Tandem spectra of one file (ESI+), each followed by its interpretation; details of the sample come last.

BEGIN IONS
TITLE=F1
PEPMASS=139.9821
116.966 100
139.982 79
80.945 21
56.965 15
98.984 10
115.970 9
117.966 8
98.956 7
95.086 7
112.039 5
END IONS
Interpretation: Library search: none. No confident formula. Retention time: 332 s.

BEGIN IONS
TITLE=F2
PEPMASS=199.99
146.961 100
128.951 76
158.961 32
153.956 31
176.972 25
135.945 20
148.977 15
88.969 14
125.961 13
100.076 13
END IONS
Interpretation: Likely inorganic or metal-containing ion. Retention time: 333 s.

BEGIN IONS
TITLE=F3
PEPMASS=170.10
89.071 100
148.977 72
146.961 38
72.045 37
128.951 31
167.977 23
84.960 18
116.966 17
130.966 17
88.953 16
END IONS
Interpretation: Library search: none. No confident formula. Small ions: 89.071 C3H9N2O+. Retention time: 334 s.

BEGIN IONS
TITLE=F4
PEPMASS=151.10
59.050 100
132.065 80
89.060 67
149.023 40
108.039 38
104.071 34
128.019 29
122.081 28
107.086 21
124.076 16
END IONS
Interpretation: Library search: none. No confident formula. Small ions: 124.076 C7H10NO+, 107.086 C8H11+. Retention time: 334 s.

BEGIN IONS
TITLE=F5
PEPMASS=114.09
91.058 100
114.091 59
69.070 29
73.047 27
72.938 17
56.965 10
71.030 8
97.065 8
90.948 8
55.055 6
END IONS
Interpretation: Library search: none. No confident formula. Small ions: 97.065 C6H9O+, 69.070 C5H9+. Retention time: 334 s.

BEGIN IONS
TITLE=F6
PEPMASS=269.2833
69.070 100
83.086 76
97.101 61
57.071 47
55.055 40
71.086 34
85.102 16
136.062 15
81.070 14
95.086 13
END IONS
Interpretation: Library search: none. No confident formula. Small ions: 97.101 C7H13+, 85.102 C6H13+, 83.086 C6H11+, 71.086 C5H11+, 69.070 C5H9+. Retention time: 337 s.

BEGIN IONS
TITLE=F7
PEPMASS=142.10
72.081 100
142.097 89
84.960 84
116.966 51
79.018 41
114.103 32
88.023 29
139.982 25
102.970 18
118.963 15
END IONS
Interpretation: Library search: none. No confident formula. Small ions: 72.081 C4H10N+. Retention time: 338 s.

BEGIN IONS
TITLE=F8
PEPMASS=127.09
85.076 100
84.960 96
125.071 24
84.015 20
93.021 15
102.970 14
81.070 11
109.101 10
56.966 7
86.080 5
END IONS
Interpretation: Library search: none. No confident formula. Retention time: 340 s.

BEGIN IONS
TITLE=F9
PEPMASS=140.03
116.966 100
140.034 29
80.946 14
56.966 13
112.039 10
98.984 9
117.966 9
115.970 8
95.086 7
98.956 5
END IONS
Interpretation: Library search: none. No confident formula. Retention time: 343 s.

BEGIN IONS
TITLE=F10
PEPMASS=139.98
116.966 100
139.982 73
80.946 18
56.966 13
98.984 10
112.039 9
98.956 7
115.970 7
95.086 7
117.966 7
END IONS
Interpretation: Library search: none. No confident formula. Retention time: 344 s.

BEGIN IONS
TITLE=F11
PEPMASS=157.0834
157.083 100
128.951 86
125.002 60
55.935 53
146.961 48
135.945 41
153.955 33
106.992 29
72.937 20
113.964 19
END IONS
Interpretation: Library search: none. No confident formula. Retention time: 344 s.

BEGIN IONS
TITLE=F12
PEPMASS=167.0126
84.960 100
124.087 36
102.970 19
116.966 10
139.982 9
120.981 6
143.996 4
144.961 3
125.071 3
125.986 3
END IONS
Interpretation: Likely inorganic or metal-containing ion. Retention time: 344 s.

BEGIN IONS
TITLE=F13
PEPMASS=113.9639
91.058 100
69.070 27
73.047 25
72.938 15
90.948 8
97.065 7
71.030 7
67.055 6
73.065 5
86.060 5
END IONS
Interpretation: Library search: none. No confident formula. Retention time: 347 s.

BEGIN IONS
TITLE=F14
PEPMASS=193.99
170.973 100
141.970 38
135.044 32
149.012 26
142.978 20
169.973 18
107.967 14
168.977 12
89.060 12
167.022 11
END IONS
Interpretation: Likely inorganic or metal-containing ion. Retention time: 353 s.

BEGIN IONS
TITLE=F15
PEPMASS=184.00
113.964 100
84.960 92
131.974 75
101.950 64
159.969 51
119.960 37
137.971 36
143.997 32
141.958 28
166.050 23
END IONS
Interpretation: Likely inorganic or metal-containing ion. Retention time: 354 s.

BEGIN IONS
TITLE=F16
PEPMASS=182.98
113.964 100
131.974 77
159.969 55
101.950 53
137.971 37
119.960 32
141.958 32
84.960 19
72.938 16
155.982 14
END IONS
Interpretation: Likely inorganic or metal-containing ion. Retention time: 358 s.

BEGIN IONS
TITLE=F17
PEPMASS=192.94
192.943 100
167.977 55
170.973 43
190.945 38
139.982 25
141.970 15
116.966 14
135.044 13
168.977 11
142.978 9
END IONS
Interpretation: Likely inorganic or metal-containing ion. Retention time: 361 s.

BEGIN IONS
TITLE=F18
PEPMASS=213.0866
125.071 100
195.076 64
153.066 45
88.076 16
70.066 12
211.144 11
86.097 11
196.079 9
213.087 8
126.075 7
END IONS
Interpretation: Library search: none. No confident formula. Small ions: 125.071 C6H9N2O+, 88.076 C4H10NO+, 86.097 C5H12N+, 70.066 C4H8N+. Retention time: 362 s.

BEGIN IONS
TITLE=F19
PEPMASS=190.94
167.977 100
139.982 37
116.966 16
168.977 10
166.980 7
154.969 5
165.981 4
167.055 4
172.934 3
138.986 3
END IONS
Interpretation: Likely inorganic or metal-containing ion. Retention time: 362 s.

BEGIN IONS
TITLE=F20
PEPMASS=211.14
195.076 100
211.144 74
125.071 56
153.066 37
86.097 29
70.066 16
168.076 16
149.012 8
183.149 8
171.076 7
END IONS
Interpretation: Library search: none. No confident formula. Retention time: 363 s.

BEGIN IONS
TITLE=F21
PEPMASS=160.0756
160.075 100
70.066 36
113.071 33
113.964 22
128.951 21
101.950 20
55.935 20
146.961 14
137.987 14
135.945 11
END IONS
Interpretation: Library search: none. No confident formula. Small ions: 70.066 C4H8N+. Retention time: 364 s.

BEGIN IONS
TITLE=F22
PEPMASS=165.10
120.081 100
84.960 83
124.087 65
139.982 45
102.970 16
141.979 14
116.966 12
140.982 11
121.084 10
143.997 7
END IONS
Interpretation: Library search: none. No confident formula. Small ions: 124.087 C6H10N3+. Retention time: 365 s.

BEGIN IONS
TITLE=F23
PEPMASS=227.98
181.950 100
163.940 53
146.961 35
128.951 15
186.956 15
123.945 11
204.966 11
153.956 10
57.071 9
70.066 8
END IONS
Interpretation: Likely inorganic or metal-containing ion. Retention time: 365 s.

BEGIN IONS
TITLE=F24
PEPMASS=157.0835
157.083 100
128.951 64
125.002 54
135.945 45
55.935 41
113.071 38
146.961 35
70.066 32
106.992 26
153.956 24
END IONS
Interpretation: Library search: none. No confident formula. Small ions: 113.071 C5H9N2O+. Retention time: 368 s.

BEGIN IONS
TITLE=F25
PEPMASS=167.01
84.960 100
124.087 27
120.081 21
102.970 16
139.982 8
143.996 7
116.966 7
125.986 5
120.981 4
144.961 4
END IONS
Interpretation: Likely calcium adduct ion: CaC5H7N2O2+. Retention time: 368 s.

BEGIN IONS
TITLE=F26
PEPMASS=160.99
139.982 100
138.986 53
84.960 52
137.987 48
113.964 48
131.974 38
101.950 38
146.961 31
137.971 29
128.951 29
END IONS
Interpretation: Likely inorganic or metal-containing ion. Retention time: 370 s.

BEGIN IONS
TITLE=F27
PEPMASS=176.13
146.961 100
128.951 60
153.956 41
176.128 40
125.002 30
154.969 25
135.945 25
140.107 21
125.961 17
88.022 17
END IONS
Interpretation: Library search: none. No confident formula. Retention time: 370 s.

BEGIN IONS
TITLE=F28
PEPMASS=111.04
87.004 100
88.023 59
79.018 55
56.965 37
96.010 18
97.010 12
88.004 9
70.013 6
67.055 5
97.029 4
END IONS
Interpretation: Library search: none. No confident formula. Retention time: 373 s.

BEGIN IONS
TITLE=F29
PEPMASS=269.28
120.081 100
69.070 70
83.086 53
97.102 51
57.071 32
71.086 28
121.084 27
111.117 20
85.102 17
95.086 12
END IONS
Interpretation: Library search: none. No confident formula. Small ions: 69.070 C5H9+. Retention time: 374 s.

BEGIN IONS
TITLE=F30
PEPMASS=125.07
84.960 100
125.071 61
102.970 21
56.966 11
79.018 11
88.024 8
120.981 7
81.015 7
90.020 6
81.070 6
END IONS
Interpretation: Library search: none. No confident formula. Small ions: 81.070 C6H9+, 79.018 C5H3O+. Retention time: 374 s.

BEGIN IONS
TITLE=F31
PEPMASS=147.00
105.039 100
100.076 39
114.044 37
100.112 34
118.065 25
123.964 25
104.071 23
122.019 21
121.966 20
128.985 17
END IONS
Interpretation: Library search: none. No confident formula. Retention time: 375 s.

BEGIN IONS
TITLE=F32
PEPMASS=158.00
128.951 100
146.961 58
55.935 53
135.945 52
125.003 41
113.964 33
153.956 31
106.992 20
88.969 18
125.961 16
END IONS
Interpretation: Likely inorganic or metal-containing ion. Retention time: 378 s.

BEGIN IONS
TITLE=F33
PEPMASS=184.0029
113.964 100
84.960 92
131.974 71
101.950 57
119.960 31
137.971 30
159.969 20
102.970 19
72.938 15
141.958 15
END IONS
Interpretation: Likely inorganic or metal-containing ion. Retention time: 378 s.

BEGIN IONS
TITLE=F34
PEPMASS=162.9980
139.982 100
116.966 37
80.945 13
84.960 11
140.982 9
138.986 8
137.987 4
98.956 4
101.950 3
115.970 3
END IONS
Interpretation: Likely inorganic or metal-containing ion. Retention time: 384 s.

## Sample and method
Organism: Nostoc punctiforme
Instrument: Q Exactive
Preparation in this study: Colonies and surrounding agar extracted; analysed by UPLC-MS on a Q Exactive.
Genotype: pks2 knockout
Medium: BG11 agar (with nitrogen)
Extract: colony and surrounding agar
Strain: ATCC 29133 (PCC 73102)
Project: Nostoc punctiforme ATCC 29133
MassIVE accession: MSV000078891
